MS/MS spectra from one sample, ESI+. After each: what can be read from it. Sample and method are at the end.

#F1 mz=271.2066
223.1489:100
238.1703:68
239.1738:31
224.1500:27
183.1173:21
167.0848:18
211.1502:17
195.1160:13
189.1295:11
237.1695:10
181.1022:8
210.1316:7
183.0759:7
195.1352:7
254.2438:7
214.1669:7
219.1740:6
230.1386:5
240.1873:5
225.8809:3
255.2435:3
Tentative composition C19H27O+. Possibly formed in the source. Retention 5.5 min.
Fragment ions: 183.1173: C14H15+ (loss of C5H12O); 219.1740: C15H23O+ (loss of C4H4); 223.1489: C17H19+ (loss of C2H8O); 238.1703: C18H22+•

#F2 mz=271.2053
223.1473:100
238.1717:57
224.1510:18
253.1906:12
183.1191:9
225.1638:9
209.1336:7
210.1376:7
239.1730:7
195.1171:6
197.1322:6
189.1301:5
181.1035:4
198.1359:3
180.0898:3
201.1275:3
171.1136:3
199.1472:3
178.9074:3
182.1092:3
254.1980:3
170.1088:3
Tentative composition C19H27O+. Retention 5.5 min.
Fragment ions: 197.1322: C15H17+ (loss of C4H10O); 223.1473: C17H19+ (loss of C2H8O); 225.1638: C17H21+ (loss of C2H6O); 238.1717: C18H22+•

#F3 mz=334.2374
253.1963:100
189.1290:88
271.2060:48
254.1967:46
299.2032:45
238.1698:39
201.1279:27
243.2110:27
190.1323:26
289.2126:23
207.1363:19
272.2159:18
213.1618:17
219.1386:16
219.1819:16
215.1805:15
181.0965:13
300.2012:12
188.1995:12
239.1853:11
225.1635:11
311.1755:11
Composition C20H32NO3+; not identified further. A better scan would help confirm this. Retention 5.5 min.

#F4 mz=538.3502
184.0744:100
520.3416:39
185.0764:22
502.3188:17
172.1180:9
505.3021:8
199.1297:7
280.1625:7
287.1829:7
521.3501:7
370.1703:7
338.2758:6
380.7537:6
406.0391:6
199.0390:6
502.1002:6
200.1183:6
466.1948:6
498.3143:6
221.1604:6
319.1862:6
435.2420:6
Composition C26H53NO8P+; not identified further. A better scan would help confirm this. Retention 5.6 min.

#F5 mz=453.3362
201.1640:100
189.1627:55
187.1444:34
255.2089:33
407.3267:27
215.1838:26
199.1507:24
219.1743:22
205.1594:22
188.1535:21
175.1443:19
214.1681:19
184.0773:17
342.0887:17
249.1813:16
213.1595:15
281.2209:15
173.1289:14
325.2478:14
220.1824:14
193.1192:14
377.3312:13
Composition C30H45O3+; not identified further. Some main peaks are unassigned, so the spectrum may be mixed. Retention 5.6 min.

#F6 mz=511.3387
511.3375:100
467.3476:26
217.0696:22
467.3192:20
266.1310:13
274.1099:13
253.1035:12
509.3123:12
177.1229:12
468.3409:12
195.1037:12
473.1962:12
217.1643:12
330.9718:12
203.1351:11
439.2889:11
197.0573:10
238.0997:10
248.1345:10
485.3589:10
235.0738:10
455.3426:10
Tentative composition C30H48NaO5+. Retention 5.6 min.

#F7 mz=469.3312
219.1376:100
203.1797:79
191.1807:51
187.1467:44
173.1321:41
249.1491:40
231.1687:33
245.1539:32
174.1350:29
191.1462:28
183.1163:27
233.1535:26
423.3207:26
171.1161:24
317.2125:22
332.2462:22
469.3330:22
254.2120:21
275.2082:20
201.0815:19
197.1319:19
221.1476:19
Composition C30H45O4+; not identified further. Retention 5.6 min.

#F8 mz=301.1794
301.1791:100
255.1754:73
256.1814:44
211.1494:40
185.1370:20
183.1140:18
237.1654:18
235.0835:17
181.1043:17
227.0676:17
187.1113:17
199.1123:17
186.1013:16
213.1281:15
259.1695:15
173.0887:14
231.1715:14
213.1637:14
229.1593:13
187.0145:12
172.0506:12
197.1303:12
Composition C19H25O3+; not identified further. Retention 5.7 min.

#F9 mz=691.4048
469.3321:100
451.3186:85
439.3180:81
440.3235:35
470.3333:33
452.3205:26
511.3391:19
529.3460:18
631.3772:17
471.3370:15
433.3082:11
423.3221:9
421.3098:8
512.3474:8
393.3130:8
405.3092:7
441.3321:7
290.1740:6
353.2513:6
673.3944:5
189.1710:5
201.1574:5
Tentative formulas, best first: C39H55N4O7+, score 0.09. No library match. Retention 5.7 min.

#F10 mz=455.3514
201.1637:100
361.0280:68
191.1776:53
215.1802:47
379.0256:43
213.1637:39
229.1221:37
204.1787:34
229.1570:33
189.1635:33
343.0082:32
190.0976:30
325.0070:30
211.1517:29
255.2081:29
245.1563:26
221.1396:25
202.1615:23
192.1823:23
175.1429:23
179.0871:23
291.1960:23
Composition C30H47O3+; not identified further. Some main peaks are unassigned, so the spectrum may be mixed. Retention 5.8 min.

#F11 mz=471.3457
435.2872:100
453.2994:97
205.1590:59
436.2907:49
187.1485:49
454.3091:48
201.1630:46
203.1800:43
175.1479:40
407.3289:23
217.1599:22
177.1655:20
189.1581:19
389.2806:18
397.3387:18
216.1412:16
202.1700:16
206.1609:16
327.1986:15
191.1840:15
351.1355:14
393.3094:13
Composition C30H47O4+; not identified further. Retention 5.8 min.

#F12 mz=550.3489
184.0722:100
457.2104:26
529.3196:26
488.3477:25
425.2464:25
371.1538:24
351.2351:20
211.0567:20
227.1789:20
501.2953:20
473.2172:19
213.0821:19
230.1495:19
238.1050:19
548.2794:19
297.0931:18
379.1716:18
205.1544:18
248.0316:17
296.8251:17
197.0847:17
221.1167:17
Tentative composition C27H53NO8P+. Retention 5.9 min.

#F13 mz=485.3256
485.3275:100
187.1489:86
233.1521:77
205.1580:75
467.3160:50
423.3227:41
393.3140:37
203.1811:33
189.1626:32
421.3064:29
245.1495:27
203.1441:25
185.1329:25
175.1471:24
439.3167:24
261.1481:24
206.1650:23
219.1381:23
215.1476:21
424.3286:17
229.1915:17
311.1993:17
Composition C30H45O5+; not identified further. A better scan would help confirm this. Retention 5.9 min.

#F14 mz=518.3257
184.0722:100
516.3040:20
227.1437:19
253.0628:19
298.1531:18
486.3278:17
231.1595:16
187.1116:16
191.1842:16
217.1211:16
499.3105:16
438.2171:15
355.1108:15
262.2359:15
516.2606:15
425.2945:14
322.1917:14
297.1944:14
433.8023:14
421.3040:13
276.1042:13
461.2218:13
Tentative composition C26H49NO7P+. A better scan would help confirm this. Retention 5.9 min.

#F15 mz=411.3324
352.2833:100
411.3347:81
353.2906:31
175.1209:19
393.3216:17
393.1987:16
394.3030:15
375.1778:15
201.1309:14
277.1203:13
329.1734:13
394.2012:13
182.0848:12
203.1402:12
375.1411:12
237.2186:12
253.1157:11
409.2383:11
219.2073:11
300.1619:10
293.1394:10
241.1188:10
Tentative composition C22H43N4O3+. Retention 6.0 min.
Fragment ions: 219.2073: C11H27N2O2+ (loss of C11H16N2O); 352.2833: C21H38NO3+ (loss of CH5N3); 353.2906: C19H37N4O2+ (loss of C3H6O); 393.3216: C22H41N4O2+ (loss of H2O); 411.3347: precursor

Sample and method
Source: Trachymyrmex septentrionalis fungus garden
Instrument: maXis
Study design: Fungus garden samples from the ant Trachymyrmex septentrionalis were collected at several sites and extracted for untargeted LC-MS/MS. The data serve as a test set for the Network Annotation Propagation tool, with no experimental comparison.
Run details: extract: dichloromethane/methanol; method: C18 reversed phase, ESI, maXis Q-TOF; material: fungus garden
Data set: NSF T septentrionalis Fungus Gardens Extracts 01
